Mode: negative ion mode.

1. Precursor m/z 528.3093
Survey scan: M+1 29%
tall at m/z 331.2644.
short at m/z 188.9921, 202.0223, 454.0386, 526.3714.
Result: Likely the lipid LPE 22:4 (C27H48NO7P, [M-H]-). Observed at 2.2 min. Energy setting: 32.5.

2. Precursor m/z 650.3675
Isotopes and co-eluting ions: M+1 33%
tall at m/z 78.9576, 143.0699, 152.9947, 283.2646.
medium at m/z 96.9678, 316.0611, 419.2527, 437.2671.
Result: The ion is C31H57NO11P-. Observed at 2.3 min. Energy setting: 32.5.

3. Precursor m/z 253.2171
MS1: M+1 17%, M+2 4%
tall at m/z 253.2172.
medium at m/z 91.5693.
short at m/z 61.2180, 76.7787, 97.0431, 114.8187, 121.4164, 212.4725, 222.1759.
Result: The ion is C16H29O2-. Possibly formed in the source. Observed at 2.4 min. Energy setting: 32.5.

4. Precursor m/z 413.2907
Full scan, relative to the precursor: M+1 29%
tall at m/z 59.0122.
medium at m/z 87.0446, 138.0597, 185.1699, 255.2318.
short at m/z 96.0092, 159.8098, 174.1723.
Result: Best ion formula, uncertain: C23H41O6-. Much of the strong signal is not assigned to this ion. Observed at 2.4 min. Energy setting: 32.5.

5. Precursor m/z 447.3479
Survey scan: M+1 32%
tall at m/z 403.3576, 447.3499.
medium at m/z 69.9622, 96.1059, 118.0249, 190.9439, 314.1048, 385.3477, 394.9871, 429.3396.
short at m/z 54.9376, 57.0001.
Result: Precursor loses CO2 to 403.3576. Formula candidates: C28H47O4- 0.95. If right, neutral C28H48O4, [M-H]-. Observed at 2.4 min. Energy setting: 32.5.

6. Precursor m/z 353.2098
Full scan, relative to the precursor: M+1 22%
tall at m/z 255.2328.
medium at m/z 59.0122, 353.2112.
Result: Precursor loses H3PO4 to 255.2328. Formula candidates: C16H34O6P- 0.72. If right, neutral C16H35O6P, [M-H]-. Observed at 2.4 min. Energy setting: 32.5.

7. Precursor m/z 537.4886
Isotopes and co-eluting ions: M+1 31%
tall at m/z 255.2327 [C16H31O2-], 281.2483 [C18H33O2-].
medium at m/z 83.3108, 91.5638, 91.5686, 330.4533, 520.6553.
short at m/z 85.2306, 101.1662.
Result: The ion is C34H65O4-. Class: Fatty Acyls. Observed at 2.5 min. Energy setting: 32.5.

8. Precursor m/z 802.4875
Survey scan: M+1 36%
tall at m/z 78.9575, 255.2329 [C16H31O2-], 283.2635 [C18H35O2-], 333.2377.
medium at m/z 103.9243, 196.0392, 300.0081, 324.7033.
Result: C41H73NO12P-; most likely C41H74NO12P as [M-H]-. No structure assigned. A better scan would help confirm this. Observed at 2.5 min. Energy setting: 32.5.

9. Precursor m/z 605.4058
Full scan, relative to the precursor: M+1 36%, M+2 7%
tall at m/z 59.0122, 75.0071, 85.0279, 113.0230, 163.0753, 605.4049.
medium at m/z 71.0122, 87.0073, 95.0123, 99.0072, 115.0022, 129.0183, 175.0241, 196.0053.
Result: The ion is C35H57O8-. A better scan would help confirm this. Observed at 2.5 min. Energy setting: 32.5.

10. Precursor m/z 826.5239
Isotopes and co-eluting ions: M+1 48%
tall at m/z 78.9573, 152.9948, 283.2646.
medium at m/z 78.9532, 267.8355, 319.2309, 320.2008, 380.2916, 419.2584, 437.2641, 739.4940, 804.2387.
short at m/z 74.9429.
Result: The ion is C44H77NO11P-. Observed at 2.7 min. Energy setting: 32.5.

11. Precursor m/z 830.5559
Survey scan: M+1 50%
tall at m/z 255.2329 [C16H31O2-], 293.2122 [C18H29O3-].
medium at m/z 59.0123, 78.9576, 113.0959 [C7H13O-], 168.0420 [C4H11NO4P-], 307.2282, 756.5157 [C41H75NO9P- (loss of C3H6O2)].
short at m/z 224.0694 [C7H15NO5P-], 293.2451.
Result: Best ion formula, uncertain: C44H81NO11P-. Observed at 2.8 min. Energy setting: 32.5.

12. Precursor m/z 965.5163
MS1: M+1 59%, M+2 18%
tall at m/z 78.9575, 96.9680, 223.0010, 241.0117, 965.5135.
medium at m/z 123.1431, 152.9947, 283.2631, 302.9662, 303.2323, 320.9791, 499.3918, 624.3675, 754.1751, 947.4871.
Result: The ion is C47H83O16P2-. Much of the strong signal is not assigned to this ion. Observed at 2.8 min. Energy setting: 32.5.

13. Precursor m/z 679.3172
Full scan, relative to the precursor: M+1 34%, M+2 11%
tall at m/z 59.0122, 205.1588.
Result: Formula candidates: C36H47N4O7S- 0.14. Observed at 2.9 min. Energy setting: 32.5.

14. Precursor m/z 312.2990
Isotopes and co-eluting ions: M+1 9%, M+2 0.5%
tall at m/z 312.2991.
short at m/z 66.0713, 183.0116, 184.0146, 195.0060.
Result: Best ion formula, uncertain: C20H39O2-. What was isolated is the M+1 isotope of that ion. Observed at 2.9 min. Energy setting: 32.5.

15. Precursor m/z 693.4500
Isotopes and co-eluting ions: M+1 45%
tall at m/z 78.9574, 152.9944 [C3H6O5P-], 255.2328 [C16H31O2-].
medium at m/z 128.1145, 176.0867, 269.0554, 301.2183, 378.3992, 385.9802, 391.2244 [C19H36O6P-], 409.2348 [C19H38O7P-].
Result: Tentatively the lipid PA 36:5 (C39H67O8P, [M-H]-). Observed at 2.9 min. Energy setting: 32.5.

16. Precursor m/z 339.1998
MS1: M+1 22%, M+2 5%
tall at m/z 339.1998 [C19H31O3S- precursor].
medium at m/z 183.0115 [C8H7O3S-].
short at m/z 103.0702, 236.7333, 285.8051.
Result: Best ion formula, uncertain: C19H31O3S-. Observed at 2.9 min. Energy setting: 32.5.

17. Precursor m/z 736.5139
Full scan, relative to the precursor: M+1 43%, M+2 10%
tall at m/z 59.0123, 78.9574, 199.1696 [C12H23O2-], 227.2012 [C14H27O2-], 255.2327 [C16H31O2-].
medium at m/z 61.9868, 168.0418 [C4H11NO4P-], 662.5302.
short at m/z 170.0467, 224.0689 [C7H15NO5P-].
Result: Best ion formula, uncertain: C38H75NO10P-. Class: Glycerophospholipids. Observed at 3.0 min. Energy setting: 32.5.

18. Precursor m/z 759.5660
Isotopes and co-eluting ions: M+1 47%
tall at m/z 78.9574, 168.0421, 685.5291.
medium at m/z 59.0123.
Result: The ion is C41H80N2O8P-. Observed at 3.0 min. Energy setting: 32.5.

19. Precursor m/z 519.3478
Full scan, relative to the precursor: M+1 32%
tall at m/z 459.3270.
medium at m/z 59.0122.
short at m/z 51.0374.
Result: Best ion formula, uncertain: C34H47O4-. A better scan would help confirm this. Observed at 3.0 min. Energy setting: 32.5.

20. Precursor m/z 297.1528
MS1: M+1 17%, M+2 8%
tall at m/z 297.1529 [C16H25O3S- precursor].
medium at m/z 183.0111 [C8H7O3S-].
short at m/z 64.0479, 94.9277, 126.9903, 166.7997, 184.0194 [C8H8O3S-•], 272.1911.
Result: Best ion formula, uncertain: C16H25O3S-. A better scan would help confirm this. Observed at 3.0 min. Energy setting: 32.5.

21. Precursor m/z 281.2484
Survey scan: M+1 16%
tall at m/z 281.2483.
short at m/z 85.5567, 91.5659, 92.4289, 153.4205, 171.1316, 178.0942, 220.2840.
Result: The ion is C18H33O2-. A better scan would help confirm this. Observed at 3.0 min. Energy setting: 32.5.

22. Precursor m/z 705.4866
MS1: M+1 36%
tall at m/z 78.9575, 239.2372 [C16H31O-], 265.2539 [C18H33O-], 375.2306 [C19H36O5P-], 401.2456 [C21H38O5P-].
medium at m/z 119.9826, 152.9951 [C3H6O5P-], 596.3690, 690.7592.
Result: Best ion formula, uncertain: C41H70O7P-. Class: Glycerophospholipids. Observed at 3.1 min. Energy setting: 32.5.

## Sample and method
Organism: Homo sapiens
Acquired on: Thermo Q Exactive Orbitrap
Preparation in this study: 10 uL whole blood extracted with 90 uL cold methanol, vortexed, centrifuged. Reversed-phase C18 (Kinetex), Q Exactive Orbitrap, positive and negative modes, full MS 125-1500 m/z, top 10 data-dependent MS2.
Study design: Untargeted lipidomics of whole blood from patients with maple syrup urine disease (MSUD), MSUD patients after liver transplantation, and healthy controls. The study asks how blood lipid profiles differ between these groups.
Clinical group: maple syrup urine disease
Method: reversed-phase C18, negative mode
Extract: methanol
Material: whole blood
Study: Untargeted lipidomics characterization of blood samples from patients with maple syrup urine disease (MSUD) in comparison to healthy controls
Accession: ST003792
